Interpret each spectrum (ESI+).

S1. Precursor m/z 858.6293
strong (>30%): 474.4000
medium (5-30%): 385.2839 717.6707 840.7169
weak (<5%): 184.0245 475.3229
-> Ion formula C51H89NO7P+; adduct and structure open. A better scan would help confirm this. Elutes at 3346 s.

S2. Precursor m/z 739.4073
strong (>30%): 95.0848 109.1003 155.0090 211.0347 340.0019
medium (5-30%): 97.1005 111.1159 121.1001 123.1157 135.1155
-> Small ions: 135.1155 C10H15+, 123.1157 C9H15+, 121.1001 C9H13+, 111.1159 C8H15+, 109.1003 C8H13+, 97.1005 C7H13+, 95.0848 C7H11+. Elutes at 3369 s.

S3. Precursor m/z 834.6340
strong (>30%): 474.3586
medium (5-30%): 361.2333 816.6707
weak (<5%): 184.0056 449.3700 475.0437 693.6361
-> Ion formula probably C49H89NO7P+. A better scan would help confirm this. Estimated probability 0.90. Elutes at 3389 s.
Peaks: 361.2333 C22H33O4+

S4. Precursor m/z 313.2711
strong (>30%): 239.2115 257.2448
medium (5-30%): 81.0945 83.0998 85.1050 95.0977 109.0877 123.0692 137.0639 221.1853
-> Ion formula probably C19H37O3+. Some main peaks are unassigned, so the spectrum may be mixed. Elutes at 3393 s.

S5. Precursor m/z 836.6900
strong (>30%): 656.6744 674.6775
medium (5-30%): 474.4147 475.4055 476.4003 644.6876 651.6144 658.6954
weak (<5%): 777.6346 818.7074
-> Ion formula C50H94NO8+; adduct and structure open. A better scan would help confirm this. Elutes at 3394 s.

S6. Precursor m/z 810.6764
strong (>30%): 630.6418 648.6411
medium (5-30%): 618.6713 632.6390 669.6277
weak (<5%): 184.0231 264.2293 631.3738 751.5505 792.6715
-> Ion formula C48H92NO8+; adduct and structure open. A better scan would help confirm this. Elutes at 3414 s.

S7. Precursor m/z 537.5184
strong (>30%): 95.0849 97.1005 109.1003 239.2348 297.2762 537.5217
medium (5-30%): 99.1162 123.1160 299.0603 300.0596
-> Small ions: 123.1160 C9H15+, 109.1003 C8H13+, 99.1162 C7H15+, 97.1005 C7H13+, 95.0849 C7H11+. Elutes at 3420 s.

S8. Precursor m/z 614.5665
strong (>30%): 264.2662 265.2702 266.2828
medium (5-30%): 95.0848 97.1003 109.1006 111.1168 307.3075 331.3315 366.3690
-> Ion formula probably C37H76NO5+. A better scan would help confirm this. Estimated probability 0.72. Elutes at 3436 s.
Peaks: 366.3690 C24H48NO+; 266.2828 C18H36N+; 264.2662 C18H34N+; 111.1168 C8H15+; 109.1006 C8H13+; 97.1003 C7H13+; 95.0848 C7H11+

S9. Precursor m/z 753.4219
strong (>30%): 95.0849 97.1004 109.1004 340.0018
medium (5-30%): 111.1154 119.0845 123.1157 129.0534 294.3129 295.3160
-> Small ions: 123.1157 C9H15+, 119.0845 C9H11+, 111.1154 C8H15+, 109.1004 C8H13+, 97.1004 C7H13+, 95.0849 C7H11+. Elutes at 3446 s.

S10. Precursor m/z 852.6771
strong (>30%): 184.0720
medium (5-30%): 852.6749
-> Probably PC O-42:4, C50H94NO7P, as [M+H]+. Estimated probability 0.87. Elutes at 3451 s.
Peaks: 852.6749 C50H95NO7P+ precursor; 184.0720 C5H15NO4P+

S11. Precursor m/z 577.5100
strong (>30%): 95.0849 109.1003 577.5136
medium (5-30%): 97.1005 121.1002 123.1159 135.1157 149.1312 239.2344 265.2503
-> Small ions: 149.1312 C11H17+, 135.1157 C10H15+, 123.1159 C9H15+, 121.1002 C9H13+, 109.1003 C8H13+, 97.1005 C7H13+, 95.0849 C7H11+. Elutes at 3455 s.

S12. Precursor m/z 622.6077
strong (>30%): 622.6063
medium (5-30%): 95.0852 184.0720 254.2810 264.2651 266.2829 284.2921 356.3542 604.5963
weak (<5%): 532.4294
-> Neutral losses: H2O to 604.5963. Candidate ion formulas, none certain: C40H80NO3+, score 0.85. The first would be C40H79NO3 as [M+H]+. If C40H80NO3+: assigned ions: 604.5963 C40H78NO2+, 284.2921 C18H38NO+, 266.2829 C18H36N+, 95.0852 C7H11+. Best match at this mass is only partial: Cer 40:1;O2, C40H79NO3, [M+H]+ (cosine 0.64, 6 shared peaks). Elutes at 3497 s.

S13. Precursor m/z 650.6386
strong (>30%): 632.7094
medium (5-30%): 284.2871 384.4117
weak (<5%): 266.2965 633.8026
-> Ion formula probably C42H84NO3+. Some main peaks are unassigned, so the spectrum may be mixed. Elutes at 3501 s.

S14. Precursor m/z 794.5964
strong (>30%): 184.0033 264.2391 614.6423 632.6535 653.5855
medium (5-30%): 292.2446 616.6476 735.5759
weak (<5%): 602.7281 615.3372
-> Ion formula C46H85NO7P+; adduct and structure open. A better scan would help confirm this. Some main peaks are unassigned, so the spectrum may be mixed. Elutes at 3518 s.

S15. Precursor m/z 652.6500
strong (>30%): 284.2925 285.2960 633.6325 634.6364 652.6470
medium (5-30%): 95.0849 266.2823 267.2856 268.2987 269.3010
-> Likely inorganic or metal-containing ion. A better scan would help confirm this. Estimated probability 0.78. Elutes at 3526 s.

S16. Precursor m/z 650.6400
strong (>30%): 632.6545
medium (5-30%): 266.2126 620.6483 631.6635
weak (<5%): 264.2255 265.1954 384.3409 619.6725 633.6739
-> Likely inorganic or metal-containing ion. Estimated probability 0.80. Elutes at 3570 s.

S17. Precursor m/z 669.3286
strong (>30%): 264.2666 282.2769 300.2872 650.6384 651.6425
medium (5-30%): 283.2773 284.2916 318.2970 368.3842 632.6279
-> Unassigned. Elutes at 3570 s.

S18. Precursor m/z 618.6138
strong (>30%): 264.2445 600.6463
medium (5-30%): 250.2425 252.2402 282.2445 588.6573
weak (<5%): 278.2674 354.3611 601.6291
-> Ion formula C41H80NO2+; adduct and structure open. A better scan would help confirm this. Some main peaks are unassigned, so the spectrum may be mixed. Elutes at 3581 s.

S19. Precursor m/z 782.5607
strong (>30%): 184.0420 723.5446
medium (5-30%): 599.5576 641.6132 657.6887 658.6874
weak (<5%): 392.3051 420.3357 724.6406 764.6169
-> Ion formula probably C42H82NNaO8P+. Some main peaks are unassigned, so the spectrum may be mixed. Elutes at 3583 s.

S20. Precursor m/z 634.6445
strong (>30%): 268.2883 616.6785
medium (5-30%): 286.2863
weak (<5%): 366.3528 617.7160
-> Ion formula C42H84NO2+; adduct and structure open. A better scan would help confirm this. Some main peaks are unassigned, so the spectrum may be mixed. Elutes at 3589 s.

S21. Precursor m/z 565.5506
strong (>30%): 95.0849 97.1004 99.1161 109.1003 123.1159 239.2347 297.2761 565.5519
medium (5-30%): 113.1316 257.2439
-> Candidate ion formulas, none certain: C37H73O3+, score 0.77. The first would be C37H72O3 as [M+H]+. If C37H73O3+: main product ions: 297.2761 C19H37O2+, 239.2347 C16H31O+, 123.1159 C9H15+, 113.1316 C8H17+, 109.1003 C8H13+, 99.1161 C7H15+, 97.1004 C7H13+, 95.0849 C7H11+. Elutes at 3603 s.

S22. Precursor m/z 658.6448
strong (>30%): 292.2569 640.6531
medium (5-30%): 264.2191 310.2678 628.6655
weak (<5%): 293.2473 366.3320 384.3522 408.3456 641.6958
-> Ion formula C44H84NO2+; adduct and structure open. A better scan would help confirm this. Some main peaks are unassigned, so the spectrum may be mixed. Elutes at 3606 s.

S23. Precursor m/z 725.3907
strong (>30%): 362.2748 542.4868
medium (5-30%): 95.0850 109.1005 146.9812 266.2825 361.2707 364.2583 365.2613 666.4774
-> Small ions: 109.1005 C8H13+, 95.0850 C7H11+. Elutes at 3617 s.

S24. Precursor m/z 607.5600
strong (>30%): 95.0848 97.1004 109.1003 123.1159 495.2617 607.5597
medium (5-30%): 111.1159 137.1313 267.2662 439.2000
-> C39H75O4+; most likely C39H76O5 as [M+H-H2O]+. No structure assigned. Likely class: Glycerolipids. Estimated probability 0.75. Elutes at 3621 s.
Peaks: 607.5597 C39H75O4+ precursor; 267.2662 C18H35O+; 137.1313 C10H17+; 123.1159 C9H15+; 111.1159 C8H15+; 109.1003 C8H13+; 97.1004 C7H13+; 95.0848 C7H11+

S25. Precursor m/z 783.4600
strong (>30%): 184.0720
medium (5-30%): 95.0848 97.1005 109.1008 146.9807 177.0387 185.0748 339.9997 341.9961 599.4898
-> Small ions: 109.1008 C8H13+, 97.1005 C7H13+, 95.0848 C7H11+. Elutes at 3639 s.

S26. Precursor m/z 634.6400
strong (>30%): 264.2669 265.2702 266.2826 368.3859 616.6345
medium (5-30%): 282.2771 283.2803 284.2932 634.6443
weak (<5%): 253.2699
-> Likely inorganic or metal-containing ion. A better scan would help confirm this. Estimated probability 0.78. Elutes at 3647 s.

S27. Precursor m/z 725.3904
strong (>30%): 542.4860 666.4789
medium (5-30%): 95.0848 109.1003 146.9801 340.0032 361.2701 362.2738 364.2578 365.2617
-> Small ions: 109.1003 C8H13+, 95.0848 C7H11+. Elutes at 3688 s.

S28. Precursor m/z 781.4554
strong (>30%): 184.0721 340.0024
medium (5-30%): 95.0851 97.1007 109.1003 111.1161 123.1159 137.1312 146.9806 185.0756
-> Small ions: 137.1312 C10H17+, 123.1159 C9H15+, 111.1161 C8H15+, 109.1003 C8H13+, 97.1007 C7H13+, 95.0851 C7H11+. Elutes at 3738 s.

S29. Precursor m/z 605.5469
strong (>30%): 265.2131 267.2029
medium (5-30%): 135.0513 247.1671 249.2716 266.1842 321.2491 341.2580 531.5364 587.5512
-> C39H73O4+; most likely C39H74O5 as [M+H-H2O]+. No structure assigned. Likely class: Glycerolipids. A better scan would help confirm this. Estimated probability 0.86. Elutes at 3744 s.
Peaks: 265.2131 C17H29O2+; 247.1671 C16H23O2+

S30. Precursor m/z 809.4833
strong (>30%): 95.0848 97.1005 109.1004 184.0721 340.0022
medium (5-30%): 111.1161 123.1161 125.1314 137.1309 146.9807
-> Small ions: 137.1309 C10H17+, 125.1314 C9H17+, 123.1161 C9H15+, 111.1161 C8H15+, 109.1004 C8H13+, 97.1005 C7H13+, 95.0848 C7H11+. Elutes at 3746 s.

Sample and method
Species: Homo sapiens
MS platform: LTQ Orbitrap Velos
Preparation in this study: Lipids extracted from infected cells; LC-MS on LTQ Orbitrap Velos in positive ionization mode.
Dose: MOI 5
Strain: 2B4
Time: 60 h post-infection
Treatment: icSARS-CoV delta ORF6 mutant infection
Material: cells
Method: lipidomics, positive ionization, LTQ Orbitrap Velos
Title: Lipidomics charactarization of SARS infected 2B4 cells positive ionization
Keywords: proteomics
